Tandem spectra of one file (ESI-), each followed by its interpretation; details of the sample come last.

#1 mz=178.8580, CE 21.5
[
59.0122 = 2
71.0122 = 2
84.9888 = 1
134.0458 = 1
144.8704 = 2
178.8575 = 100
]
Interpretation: Reads as inorganic or metal-containing ion. A better scan would help confirm this. Observed at 30.0 min.

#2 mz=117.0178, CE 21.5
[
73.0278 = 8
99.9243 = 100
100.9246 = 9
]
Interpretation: Reads as inorganic or metal-containing ion. A better scan would help confirm this. The spectrum may be mixed. Observed at 29.9 min.

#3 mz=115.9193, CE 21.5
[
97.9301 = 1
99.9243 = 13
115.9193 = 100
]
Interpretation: Reads as inorganic or metal-containing ion. A better scan would help confirm this. Observed at 30.0 min.

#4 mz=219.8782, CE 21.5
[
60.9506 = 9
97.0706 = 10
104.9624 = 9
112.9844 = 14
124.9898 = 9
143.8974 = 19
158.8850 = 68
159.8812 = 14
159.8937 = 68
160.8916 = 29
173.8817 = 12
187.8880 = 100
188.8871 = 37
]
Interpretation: Reads as inorganic or metal-containing ion. Observed at 30.1 min.

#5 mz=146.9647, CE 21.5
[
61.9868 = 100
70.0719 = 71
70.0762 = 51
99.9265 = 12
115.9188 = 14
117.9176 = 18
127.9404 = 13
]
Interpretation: Reads as inorganic or metal-containing ion. A better scan would help confirm this. Observed at 30.1 min.

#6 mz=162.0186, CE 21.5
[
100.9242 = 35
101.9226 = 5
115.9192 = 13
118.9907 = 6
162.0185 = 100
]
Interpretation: Reads as inorganic or metal-containing ion. The spectrum may be mixed. Observed at 30.0 min.

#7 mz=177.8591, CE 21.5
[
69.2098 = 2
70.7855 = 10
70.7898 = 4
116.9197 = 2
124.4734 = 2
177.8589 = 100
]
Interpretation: Reads as inorganic or metal-containing ion. A better scan would help confirm this. Observed at 30.2 min.

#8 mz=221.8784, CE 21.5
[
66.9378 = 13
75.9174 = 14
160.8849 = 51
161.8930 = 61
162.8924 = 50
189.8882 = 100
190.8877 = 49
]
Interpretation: Reads as inorganic or metal-containing ion. Observed at 30.0 min.

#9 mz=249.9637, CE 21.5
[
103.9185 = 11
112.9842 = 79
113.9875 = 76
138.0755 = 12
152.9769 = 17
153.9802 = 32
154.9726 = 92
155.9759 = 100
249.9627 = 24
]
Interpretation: Reads as inorganic or metal-containing ion. The spectrum may be mixed. Observed at 29.9 min.

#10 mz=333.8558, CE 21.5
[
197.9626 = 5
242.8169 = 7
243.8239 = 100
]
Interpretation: Reads as inorganic or metal-containing ion. A better scan would help confirm this. Observed at 29.9 min.

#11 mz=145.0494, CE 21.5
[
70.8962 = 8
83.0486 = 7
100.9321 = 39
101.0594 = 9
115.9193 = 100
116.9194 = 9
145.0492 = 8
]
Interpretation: Reads as inorganic or metal-containing ion. The spectrum may be mixed. Observed at 29.9 min.

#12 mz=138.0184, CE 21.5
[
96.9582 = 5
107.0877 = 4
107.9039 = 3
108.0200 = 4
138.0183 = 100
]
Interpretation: Reads as inorganic or metal-containing ion. A better scan would help confirm this. Observed at 30.0 min.

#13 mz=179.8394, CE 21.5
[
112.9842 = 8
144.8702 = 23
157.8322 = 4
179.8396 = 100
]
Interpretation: Reads as inorganic or metal-containing ion. A better scan would help confirm this. The spectrum may be mixed. Observed at 30.0 min.

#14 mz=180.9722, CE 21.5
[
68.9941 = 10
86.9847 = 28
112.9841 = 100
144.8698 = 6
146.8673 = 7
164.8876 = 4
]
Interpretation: Reads as inorganic or metal-containing ion. The spectrum may be mixed. Observed at 30.1 min.

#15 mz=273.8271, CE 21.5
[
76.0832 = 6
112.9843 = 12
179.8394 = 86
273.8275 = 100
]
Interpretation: Reads as inorganic or metal-containing ion. A better scan would help confirm this. Observed at 30.0 min.

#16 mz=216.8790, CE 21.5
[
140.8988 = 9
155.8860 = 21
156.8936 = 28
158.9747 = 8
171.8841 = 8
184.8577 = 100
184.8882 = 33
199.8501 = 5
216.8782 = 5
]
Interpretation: Reads as inorganic or metal-containing ion. The spectrum may be mixed. Observed at 29.9 min.

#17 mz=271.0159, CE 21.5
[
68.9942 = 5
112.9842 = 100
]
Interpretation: Reads as inorganic or metal-containing ion. Observed at 30.1 min.

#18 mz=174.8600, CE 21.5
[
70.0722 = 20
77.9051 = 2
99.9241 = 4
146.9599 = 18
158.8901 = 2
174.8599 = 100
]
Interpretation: Reads as inorganic or metal-containing ion. Observed at 29.9 min.

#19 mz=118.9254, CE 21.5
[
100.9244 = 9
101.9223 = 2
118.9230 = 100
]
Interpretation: Reads as inorganic or metal-containing ion. A better scan would help confirm this. The spectrum may be mixed. Observed at 30.2 min.

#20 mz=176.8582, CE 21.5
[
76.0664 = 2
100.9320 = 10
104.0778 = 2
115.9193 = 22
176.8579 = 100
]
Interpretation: Reads as inorganic or metal-containing ion. The spectrum may be mixed. Observed at 30.2 min.

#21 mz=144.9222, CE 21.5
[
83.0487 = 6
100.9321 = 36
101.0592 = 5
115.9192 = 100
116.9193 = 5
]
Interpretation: Reads as inorganic or metal-containing ion. Observed at 30.0 min.

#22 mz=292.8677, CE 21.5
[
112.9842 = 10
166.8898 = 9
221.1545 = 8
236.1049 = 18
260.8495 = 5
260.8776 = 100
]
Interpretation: Reads as inorganic or metal-containing ion. Observed at 30.2 min.

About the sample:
Organism: Solanum lycopersicum
MS platform: Thermo Q Exactive Plus Orbitrap
Preparation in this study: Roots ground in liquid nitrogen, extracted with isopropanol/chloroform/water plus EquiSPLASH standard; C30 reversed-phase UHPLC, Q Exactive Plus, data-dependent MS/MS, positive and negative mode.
Material: roots
Method: C30 reversed phase, negative mode
Treatment: hypoxia (48 h waterlogging)
Extract: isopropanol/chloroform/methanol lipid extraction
Strain: Moneymaker
Dataset: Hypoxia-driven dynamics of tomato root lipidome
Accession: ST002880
